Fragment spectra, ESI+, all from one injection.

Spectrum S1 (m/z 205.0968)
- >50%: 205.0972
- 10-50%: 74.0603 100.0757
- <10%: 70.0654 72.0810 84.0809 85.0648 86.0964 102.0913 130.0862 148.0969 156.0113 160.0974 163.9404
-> C11H13N2O2+; most likely C11H12N2O2 as [M+H]+. No structure assigned. tR 0.6 min.

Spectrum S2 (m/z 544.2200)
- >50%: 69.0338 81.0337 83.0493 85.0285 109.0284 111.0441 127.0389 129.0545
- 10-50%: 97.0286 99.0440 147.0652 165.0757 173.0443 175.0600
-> Tentative formulas, best first: C25H38NO10S+ 0.17; C28H34NO10+ 0.09; C21H38NO15+ 0.08. Low-mass fragments fit 85.0285 C4H5O2+, 69.0338 C4H5O+. tR 0.6 min.

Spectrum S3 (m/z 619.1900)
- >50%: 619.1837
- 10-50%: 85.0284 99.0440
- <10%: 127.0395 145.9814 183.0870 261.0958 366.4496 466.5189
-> Low-mass fragments fit 127.0395 C6H7O3+, 85.0284 C4H5O2+. tR 0.6 min.

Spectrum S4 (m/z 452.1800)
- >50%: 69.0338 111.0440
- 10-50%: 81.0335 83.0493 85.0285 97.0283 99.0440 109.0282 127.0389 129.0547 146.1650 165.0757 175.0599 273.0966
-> Tentative formulas, best first: C24H26N3O6+ 0.08. Low-mass fragments fit 146.1650 C7H20N3+, 85.0285 C4H5O2+. tR 0.6 min.

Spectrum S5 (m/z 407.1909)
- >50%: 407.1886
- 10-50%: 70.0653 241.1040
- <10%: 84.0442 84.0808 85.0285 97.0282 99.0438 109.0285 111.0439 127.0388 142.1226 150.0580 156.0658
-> Low-mass fragments fit 85.0285 C4H5O2+, 84.0808 C5H10N+, 84.0442 C4H6NO+, 70.0653 C4H8N+. Possible markers: 84.0808 (lysine or pipecolate immonium), 84.0442 (glutamate or glutamine fragment), 70.0653 (proline immonium). tR 0.7 min.

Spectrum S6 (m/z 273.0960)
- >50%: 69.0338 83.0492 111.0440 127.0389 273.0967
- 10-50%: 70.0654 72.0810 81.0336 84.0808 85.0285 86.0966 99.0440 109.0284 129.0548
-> Precursor loses C6H10O4 to 127.0389, C6H10O5 to 111.0440. Low-mass fragments fit 86.0966 C5H12N+, 85.0285 C4H5O2+, 84.0808 C5H10N+, 72.0810 C4H10N+, 70.0654 C4H8N+, 69.0338 C4H5O+. Possible markers: 86.0966 (leucine or isoleucine immonium), 84.0808 (lysine or pipecolate immonium), 70.0654 (proline immonium). tR 0.7 min.

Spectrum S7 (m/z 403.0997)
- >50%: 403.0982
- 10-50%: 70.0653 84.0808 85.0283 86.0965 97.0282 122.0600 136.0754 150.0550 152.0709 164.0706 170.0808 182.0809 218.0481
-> Tentative formulas, best first: C16H23N2O6S2+ 0.11; C15H19N2O11+ 0.11. Low-mass fragments fit 152.0709 C8H10NO2+, 86.0965 C5H12N+, 85.0283 C4H5O2+, 84.0808 C5H10N+, 70.0653 C4H8N+. Possible markers: 86.0965 (leucine or isoleucine immonium), 84.0808 (lysine or pipecolate immonium), 70.0653 (proline immonium). tR 0.7 min.

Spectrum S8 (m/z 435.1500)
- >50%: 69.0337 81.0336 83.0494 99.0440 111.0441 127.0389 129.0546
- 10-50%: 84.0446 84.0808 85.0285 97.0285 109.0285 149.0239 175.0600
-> Tentative formulas, best first: C19H23N4O8+ 0.08. Precursor loses C12H20O10 to 111.0441. Low-mass fragments fit 85.0285 C4H5O2+, 84.0808 C5H10N+, 84.0446 C4H6NO+. tR 0.7 min.

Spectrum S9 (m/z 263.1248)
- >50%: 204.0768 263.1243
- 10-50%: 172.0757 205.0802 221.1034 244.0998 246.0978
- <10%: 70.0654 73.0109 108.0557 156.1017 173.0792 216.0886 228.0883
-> Precursor loses NH3 to 246.0978. tR 0.7 min.

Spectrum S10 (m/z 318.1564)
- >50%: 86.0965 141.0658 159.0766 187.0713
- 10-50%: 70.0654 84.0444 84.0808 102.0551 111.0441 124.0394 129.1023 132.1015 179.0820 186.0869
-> Low-mass fragments fit 102.0551 C4H8NO2+, 86.0965 C5H12N+, 84.0808 C5H10N+, 84.0444 C4H6NO+, 70.0654 C4H8N+. Possible markers: 86.0965 (leucine or isoleucine immonium), 84.0808 (lysine or pipecolate immonium), 84.0444 (glutamate or glutamine fragment). tR 0.8 min.

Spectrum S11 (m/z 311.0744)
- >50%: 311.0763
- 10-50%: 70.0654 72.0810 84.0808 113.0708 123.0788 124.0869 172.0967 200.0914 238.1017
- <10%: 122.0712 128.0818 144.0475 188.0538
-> Low-mass fragments fit 113.0708 C5H9N2O+, 84.0808 C5H10N+, 72.0810 C4H10N+, 70.0654 C4H8N+. Possible markers: 84.0808 (lysine or pipecolate immonium), 70.0654 (proline immonium). tR 0.8 min.

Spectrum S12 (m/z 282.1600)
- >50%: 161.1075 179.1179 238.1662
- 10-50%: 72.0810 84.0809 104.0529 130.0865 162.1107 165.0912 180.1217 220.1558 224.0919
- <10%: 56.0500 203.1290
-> Fragments: 179.1179 C10H15N2O+, 161.1075 C10H13N2+, 84.0809 C5H10N+, 72.0810 C4H10N+, 56.0500 C3H6N+. C17H20N3O+; most likely C17H19N3O as [M+H]+. No structure assigned. (p = 0.84). tR 0.8 min.

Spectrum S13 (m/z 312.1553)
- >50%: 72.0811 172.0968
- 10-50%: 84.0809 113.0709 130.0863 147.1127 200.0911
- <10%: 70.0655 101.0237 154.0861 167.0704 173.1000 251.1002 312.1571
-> Peaks explained: 172.0968 C8H14NO3+, 147.1127 C6H15N2O2+, 113.0709 C5H9N2O+, 72.0811 C4H10N+. C14H22N3O5+; most likely C14H21N3O5 as [M+H]+. No structure assigned. (p = 0.79). tR 0.8 min.

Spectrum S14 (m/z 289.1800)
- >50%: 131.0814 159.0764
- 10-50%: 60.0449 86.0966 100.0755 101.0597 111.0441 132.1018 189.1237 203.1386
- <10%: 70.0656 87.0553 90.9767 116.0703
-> Low-mass fragments fit 87.0553 C3H7N2O+, 86.0966 C5H12N+, 70.0656 C4H8N+, 60.0449 C2H6NO+. Possible markers: 86.0966 (leucine or isoleucine immonium). tR 0.8 min.

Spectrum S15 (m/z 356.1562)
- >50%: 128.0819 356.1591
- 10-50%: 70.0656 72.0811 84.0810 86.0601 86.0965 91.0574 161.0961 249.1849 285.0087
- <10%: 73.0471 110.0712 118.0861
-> Low-mass fragments fit 118.0861 C5H12NO2+, 86.0965 C5H12N+, 86.0601 C4H8NO+, 84.0810 C5H10N+, 72.0811 C4H10N+, 70.0656 C4H8N+. Possible markers: 86.0965 (leucine or isoleucine immonium), 70.0656 (proline immonium). tR 0.9 min.

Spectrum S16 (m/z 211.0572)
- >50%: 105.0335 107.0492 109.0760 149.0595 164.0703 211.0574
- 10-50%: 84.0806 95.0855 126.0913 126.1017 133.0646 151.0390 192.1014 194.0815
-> No annotation. tR 0.9 min.

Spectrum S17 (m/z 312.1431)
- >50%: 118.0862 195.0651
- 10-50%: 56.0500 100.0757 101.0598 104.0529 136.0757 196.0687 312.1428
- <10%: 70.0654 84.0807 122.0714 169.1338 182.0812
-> Fragment formulas: 195.0651 C10H11O4+, 136.0757 C8H10NO+, 118.0862 C5H12NO2+, 101.0598 C5H9O2+, 100.0757 C5H10NO+, 56.0500 C3H6N+. Best ion formula, uncertain: C15H22NO6+. (p = 0.65). tR 0.9 min.

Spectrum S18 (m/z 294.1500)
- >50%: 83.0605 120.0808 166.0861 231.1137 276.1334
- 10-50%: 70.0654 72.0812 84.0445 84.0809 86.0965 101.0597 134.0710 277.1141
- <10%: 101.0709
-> Low-mass fragments fit 120.0808 C8H10N+, 101.0709 C4H9N2O+, 86.0965 C5H12N+, 84.0809 C5H10N+, 84.0445 C4H6NO+, 83.0605 C4H7N2+, 72.0812 C4H10N+, 70.0654 C4H8N+. Possible markers: 120.0808 (phenylalanine immonium), 86.0965 (leucine or isoleucine immonium), 84.0809 (lysine or pipecolate immonium). tR 0.9 min.

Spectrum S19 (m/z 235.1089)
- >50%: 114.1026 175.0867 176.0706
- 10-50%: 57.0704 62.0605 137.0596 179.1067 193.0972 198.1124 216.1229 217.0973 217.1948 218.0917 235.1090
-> Best ion formula, uncertain: C12H15N2O3+. This spectrum alone may not be enough to confirm it. (p = 0.59). tR 1.0 min.

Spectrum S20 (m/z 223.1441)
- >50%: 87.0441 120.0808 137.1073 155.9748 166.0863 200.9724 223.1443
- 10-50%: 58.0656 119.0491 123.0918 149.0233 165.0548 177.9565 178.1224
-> The ion is C12H19N2O2+. This scan alone may not settle the call. (p = 0.93). tR 1.0 min.

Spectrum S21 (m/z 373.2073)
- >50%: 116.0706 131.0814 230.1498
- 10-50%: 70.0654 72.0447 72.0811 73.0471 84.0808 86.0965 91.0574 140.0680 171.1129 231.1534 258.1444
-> Peaks explained: 230.1498 C10H20N3O3+, 131.0814 C5H11N2O2+, 116.0706 C5H10NO2+. C16H29N4O6+; most likely C16H28N4O6 as [M+H]+. No structure assigned. (p = 0.82). tR 1.0 min.

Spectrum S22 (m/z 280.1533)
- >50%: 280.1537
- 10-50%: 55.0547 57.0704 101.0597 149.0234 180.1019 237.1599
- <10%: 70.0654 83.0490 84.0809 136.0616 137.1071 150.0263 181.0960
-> Fragments: 180.1019 C10H14NO2+, 149.0234 C8H5O3+, 101.0597 C5H9O2+. Best ion formula, uncertain: C15H22NO4+. (p = 0.88). tR 1.0 min.

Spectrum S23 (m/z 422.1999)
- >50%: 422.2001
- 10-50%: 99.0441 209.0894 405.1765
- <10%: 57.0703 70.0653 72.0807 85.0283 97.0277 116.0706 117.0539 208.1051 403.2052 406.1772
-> C17H29N5NaO6+; most likely C17H29N5O6 as [M+Na]+. No structure assigned. Another ion of the same compound would help confirm this. (p = 0.71). tR 1.0 min.

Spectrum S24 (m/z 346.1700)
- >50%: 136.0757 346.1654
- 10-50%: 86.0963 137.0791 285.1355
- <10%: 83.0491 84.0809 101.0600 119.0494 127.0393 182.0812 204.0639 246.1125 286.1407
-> Low-mass fragments fit 86.0963 C5H12N+, 84.0809 C5H10N+. tR 1.0 min.

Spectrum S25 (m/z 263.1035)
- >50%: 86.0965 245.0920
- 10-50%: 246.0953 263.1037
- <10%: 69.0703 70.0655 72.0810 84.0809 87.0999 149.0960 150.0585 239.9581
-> Tentative formulas, best first: C13H15N2O4+ 0.37. Precursor loses H2O to 245.0920. tR 1.0 min.

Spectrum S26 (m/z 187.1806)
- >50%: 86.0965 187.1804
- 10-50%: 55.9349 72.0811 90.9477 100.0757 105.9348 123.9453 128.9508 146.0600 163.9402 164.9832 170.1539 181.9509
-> C10H23N2O+; most likely C10H22N2O as [M+H]+. No structure assigned. Some main peaks are unassigned, so the spectrum may be mixed. tR 1.0 min.

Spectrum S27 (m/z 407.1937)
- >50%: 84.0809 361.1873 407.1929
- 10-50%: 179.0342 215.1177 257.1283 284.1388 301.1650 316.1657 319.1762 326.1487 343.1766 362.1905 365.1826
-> Tentative formulas, best first: C19H27N4O6+ 0.23. Precursor loses C2H2O to 365.1826, CH2O2 to 361.1873, CH2O2 + H2O to 343.1766. Low-mass fragments fit 84.0809 C5H10N+. Possible markers: 84.0809 (lysine or pipecolate immonium). tR 1.1 min.

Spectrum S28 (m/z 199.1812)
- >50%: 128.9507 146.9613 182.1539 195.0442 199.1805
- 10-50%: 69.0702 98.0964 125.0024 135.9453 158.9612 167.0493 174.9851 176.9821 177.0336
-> Best ion formula, uncertain: C11H23N2O+. This spectrum alone may not be enough to confirm it. Some main peaks are unassigned, so the spectrum may be mixed. tR 1.1 min.

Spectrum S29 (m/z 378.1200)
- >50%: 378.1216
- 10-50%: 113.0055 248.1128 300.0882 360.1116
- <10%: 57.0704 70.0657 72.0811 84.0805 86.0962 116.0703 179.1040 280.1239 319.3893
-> Tentative formulas, best first: C15H24NO8S+ 0.15. Low-mass fragments fit 116.0703 C5H10NO2+, 86.0962 C5H12N+, 84.0805 C5H10N+, 72.0811 C4H10N+, 70.0657 C4H8N+, 57.0704 C4H9+. tR 1.1 min.

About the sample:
Source: Rattus norvegicus
Mass spectrometer: Q Exactive
Study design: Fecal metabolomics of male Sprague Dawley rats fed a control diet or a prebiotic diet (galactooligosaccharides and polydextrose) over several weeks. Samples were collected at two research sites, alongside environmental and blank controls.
This injection: material: feces
Study: ONR RatStudy
